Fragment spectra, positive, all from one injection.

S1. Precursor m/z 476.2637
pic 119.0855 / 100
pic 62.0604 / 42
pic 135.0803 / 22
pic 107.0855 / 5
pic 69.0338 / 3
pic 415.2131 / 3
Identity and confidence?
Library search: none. Formula candidates: C26H38NO7+ (score 0.85, explains 93%). Under C26H38NO7+: main product ions: 135.0803 C9H11O+, 119.0855 C9H11+, 107.0855 C8H11+. RT 330 s.

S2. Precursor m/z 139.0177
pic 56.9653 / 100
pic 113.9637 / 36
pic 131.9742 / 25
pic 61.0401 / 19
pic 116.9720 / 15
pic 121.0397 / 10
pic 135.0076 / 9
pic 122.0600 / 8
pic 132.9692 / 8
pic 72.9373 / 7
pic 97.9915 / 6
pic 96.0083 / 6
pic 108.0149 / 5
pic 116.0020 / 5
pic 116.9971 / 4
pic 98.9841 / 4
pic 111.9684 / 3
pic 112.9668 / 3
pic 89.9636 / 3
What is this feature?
Likely inorganic or metal-containing ion. This scan alone may not settle the call. RT 331 s.

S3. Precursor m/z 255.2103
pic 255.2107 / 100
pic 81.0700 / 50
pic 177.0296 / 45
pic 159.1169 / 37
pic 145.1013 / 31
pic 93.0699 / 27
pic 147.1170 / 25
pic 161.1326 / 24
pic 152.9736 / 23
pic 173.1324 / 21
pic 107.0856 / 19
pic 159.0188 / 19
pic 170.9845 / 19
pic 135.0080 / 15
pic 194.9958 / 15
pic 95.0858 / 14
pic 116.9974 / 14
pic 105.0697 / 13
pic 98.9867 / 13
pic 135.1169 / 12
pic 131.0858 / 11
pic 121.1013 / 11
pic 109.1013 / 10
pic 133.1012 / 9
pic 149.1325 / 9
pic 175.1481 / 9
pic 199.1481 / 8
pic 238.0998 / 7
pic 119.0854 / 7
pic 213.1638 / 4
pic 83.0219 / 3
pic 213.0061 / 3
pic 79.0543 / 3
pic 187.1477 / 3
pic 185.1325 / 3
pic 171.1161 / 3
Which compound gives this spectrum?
Tentative composition C19H27+. RT 331 s.
Ranked candidates for C19H26 [M+H]+: CC12C=CCC1C1CCC3=CCC=CC3(C)C1CC2, p=0.19; CC1=CCC2=C(CCC3C2CCC2(C)C=CCC32)C1, p=0.12; not listed, p=0.69
Assigned peaks: 79.0543 = C6H7+; 81.0700 = C6H9+; 93.0699 = C7H9+; 95.0858 = C7H11+; 105.0697 = C8H9+; 107.0856 = C8H11+; 109.1013 = C8H13+; 119.0854 = C9H11+; 121.1013 = C9H13+; 131.0858 = C10H11+; 133.1012 = C10H13+; 135.1169 = C10H15+; 145.1013 = C11H13+; 147.1170 = C11H15+; 149.1325 = C11H17+; 159.1169 = C12H15+ (C7H12 lost); 161.1326 = C12H17+ (C7H10 lost); 171.1161 = C13H15+ (C6H12 lost); 173.1324 = C13H17+ (C6H10 lost); 175.1481 = C13H19+ (C6H8 lost); 185.1325 = C14H17+ (C5H10 lost); 187.1477 = C14H19+ (C5H8 lost); 199.1481 = C15H19+ (C4H8 lost); 213.1638 = C16H21+ (C3H6 lost); 255.2107 = C19H27+ precursor

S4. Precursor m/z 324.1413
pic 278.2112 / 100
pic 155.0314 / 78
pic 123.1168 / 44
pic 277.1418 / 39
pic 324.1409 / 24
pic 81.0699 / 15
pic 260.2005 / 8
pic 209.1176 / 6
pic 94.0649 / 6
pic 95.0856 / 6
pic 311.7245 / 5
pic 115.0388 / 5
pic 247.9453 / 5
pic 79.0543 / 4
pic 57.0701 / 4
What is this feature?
C14H23NNaO6+; most likely C14H23NO6 as [M+Na]+. No structure assigned. RT 331 s.

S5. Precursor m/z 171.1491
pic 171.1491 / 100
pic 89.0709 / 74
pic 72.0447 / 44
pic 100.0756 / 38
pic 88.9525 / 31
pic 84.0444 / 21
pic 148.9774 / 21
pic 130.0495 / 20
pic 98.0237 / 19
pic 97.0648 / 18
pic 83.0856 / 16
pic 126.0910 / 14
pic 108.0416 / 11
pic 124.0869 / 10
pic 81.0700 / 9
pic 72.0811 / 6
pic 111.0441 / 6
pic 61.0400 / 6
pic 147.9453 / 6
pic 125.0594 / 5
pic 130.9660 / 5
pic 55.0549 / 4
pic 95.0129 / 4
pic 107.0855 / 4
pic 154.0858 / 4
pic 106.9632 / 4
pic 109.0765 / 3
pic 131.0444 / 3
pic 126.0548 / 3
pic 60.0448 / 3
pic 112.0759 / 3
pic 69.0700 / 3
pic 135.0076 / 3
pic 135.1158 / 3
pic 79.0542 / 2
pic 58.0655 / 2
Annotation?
Tentatively 3-Cyclohexyl-1,1-dimethylurea, CN(C)C(=O)NC1CCCCC1 or a related isomer (C9H18N2O, [M+H]+). RT 332 s.
Ranked candidates for C9H18N2O [M+H]+: 3-Cyclohexyl-1,1-dimethylurea, CN(C)C(=O)NC1CCCCC1, p=0.42; not listed, p=0.58
Assigned peaks: 55.0549 = C4H7+; 60.0448 = C2H6NO+; 72.0447 = C3H6NO+ (C6H13N lost); 72.0811 = C4H10N+ (C5H9NO lost); 81.0700 = C6H9+ (C3H10N2O lost); 83.0856 = C6H11+ (C3H8N2O lost); 84.0444 = C4H6NO+ (C5H13N lost); 89.0709 = C3H9N2O+ (C6H10 lost); 97.0648 = C6H9O+ (C3H10N2 lost); 100.0756 = C5H10NO+ (C4H9N lost); 107.0855 = C8H11+ (CH8N2O lost); 109.0765 = C6H9N2+ (C3H10O lost); 112.0759 = C6H10NO+ (C3H9N lost); 126.0910 = C7H12NO+ (C2H7N lost); 171.1491 = C9H19N2O+ precursor

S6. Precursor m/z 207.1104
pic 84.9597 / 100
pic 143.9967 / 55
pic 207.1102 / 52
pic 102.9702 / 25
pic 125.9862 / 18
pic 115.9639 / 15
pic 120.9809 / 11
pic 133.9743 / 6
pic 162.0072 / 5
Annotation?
Tentative composition C9H16N2NaO2+. This ion alone may not settle the call. Much of the strong signal is not assigned to this ion. RT 334 s.

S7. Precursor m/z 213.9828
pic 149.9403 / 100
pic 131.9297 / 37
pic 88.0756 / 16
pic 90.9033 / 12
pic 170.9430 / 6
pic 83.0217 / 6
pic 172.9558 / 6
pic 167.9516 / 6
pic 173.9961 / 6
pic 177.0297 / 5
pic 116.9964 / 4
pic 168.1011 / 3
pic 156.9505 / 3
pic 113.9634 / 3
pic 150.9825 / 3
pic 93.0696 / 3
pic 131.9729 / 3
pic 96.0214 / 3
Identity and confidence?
Likely inorganic or metal-containing ion. RT 335 s.

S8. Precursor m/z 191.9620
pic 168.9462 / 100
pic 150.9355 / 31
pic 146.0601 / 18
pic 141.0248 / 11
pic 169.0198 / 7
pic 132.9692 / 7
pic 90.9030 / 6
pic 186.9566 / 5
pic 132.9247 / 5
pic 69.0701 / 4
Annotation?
Probably not a sample metabolite as such: iron adduct ion, FeC3H7N3OCl+. RT 335 s.

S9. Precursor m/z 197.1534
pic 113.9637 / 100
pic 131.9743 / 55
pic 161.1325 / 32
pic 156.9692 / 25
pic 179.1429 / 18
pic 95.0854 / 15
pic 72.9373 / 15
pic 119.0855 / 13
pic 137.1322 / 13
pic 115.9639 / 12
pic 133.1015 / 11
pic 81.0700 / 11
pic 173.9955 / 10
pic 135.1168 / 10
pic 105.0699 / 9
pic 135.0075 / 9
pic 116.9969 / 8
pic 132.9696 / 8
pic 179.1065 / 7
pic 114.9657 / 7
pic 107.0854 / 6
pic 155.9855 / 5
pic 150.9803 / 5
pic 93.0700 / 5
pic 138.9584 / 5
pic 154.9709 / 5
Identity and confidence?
C12H21O2+; most likely C12H20O2 as [M+H]+. No structure assigned. Much of the strong signal is not assigned to this ion. RT 337 s.

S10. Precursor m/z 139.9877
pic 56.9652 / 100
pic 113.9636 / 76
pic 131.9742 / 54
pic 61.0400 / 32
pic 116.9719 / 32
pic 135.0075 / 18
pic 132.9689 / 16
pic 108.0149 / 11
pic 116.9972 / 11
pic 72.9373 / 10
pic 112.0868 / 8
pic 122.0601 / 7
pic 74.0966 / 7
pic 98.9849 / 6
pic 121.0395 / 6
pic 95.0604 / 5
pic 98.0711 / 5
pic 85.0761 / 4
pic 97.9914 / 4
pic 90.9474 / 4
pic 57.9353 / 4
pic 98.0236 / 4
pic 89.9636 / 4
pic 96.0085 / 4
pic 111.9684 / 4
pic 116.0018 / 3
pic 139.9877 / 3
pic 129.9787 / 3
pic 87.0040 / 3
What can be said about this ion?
Likely inorganic or metal-containing ion. This scan alone may not settle the call. RT 338 s.

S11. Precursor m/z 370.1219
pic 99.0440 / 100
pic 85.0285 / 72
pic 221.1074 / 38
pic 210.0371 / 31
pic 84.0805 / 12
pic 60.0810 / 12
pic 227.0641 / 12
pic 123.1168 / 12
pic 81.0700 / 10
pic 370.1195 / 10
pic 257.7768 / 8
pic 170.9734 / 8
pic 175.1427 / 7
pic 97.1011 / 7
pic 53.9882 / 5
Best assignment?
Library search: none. Formula candidates: C19H20N3O3S+ (score 0.89, explains 87%). If right, neutral C19H19N3O3S, [M+H]+. Under C19H20N3O3S+: fragment formulas: 227.0641 C13H11N2S+, 221.1074 C15H13N2+, 210.0371 C13H8NS+, 123.1168 C9H15+, 99.0440 C5H7O2+, 97.1011 C7H13+, 85.0285 C4H5O2+, 84.0805 C5H10N+, 81.0700 C6H9+, 60.0810 C3H10N+. RT 339 s.

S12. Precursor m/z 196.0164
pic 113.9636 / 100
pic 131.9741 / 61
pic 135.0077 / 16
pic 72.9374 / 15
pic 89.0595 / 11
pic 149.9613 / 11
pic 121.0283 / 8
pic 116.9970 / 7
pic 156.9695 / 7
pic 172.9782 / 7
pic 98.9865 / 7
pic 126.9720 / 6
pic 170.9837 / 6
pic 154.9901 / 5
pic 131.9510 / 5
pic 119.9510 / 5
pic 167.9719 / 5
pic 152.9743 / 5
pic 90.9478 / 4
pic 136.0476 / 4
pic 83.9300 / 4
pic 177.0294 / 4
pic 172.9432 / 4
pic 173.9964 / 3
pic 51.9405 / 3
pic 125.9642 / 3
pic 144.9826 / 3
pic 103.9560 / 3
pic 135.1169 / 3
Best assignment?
Likely inorganic or metal-containing ion. RT 340 s.

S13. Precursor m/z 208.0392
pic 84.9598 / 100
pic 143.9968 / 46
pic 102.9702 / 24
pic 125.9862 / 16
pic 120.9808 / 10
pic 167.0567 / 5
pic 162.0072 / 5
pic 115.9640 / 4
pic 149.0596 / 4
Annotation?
Probably not a sample metabolite as such: calcium adduct ion, CaC7H10N3O2+. RT 340 s.

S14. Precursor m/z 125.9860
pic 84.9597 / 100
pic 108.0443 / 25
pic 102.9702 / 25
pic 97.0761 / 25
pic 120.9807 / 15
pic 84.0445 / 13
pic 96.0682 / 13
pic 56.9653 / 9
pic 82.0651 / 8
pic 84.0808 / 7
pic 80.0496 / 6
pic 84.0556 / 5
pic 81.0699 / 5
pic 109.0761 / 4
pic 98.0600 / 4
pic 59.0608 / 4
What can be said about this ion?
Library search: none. No formula scored well. RT 340 s.

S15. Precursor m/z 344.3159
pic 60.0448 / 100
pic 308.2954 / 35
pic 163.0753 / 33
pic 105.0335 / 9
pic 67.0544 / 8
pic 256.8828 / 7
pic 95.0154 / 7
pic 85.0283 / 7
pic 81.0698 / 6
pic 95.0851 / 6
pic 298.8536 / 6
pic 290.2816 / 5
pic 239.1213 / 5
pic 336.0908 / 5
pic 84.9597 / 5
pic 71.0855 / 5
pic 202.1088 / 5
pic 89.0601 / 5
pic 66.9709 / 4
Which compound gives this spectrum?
Tentatively the lipid Cer 20:0;O2 (C20H41NO3, [M+H]+). RT 341 s.
Assigned peaks: 60.0448 = C2H6NO+; 67.0544 = C5H7+; 71.0855 = C5H11+; 81.0698 = C6H9+; 85.0283 = C4H5O2+; 95.0851 = C7H11+; 308.2954 = C20H38NO+ (2 H2O lost)

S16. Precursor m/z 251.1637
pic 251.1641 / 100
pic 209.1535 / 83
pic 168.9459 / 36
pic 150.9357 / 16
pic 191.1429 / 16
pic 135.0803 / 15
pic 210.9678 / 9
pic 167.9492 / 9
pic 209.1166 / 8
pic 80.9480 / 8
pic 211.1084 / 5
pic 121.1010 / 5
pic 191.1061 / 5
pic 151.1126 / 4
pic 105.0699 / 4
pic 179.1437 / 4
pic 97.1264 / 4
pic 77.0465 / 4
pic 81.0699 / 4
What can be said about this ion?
C15H23O3+; most likely C15H22O3 as [M+H]+. No structure assigned. RT 342 s.
Assigned peaks: 81.0699 = C6H9+; 105.0699 = C8H9+; 121.1010 = C9H13+; 135.0803 = C9H11O+; 151.1126 = C10H15O+; 179.1437 = C12H19O+ (C3H4O2 lost); 191.1061 = C12H15O2+ (C3H8O lost); 191.1429 = C13H19O+ (C2H4O2 lost); 209.1166 = C12H17O3+ (C3H6 lost); 209.1535 = C13H21O2+ (C2H2O lost); 251.1641 = C15H23O3+ precursor

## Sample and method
Source: Homo sapiens
Acquired on: Q Exactive
Material: urine
Method: C18 RP-UHPLC, positive mode, Q Exactive
Dataset: IIN - Seed Urine Data
Tags: Urine, Diabetes, Human
Repository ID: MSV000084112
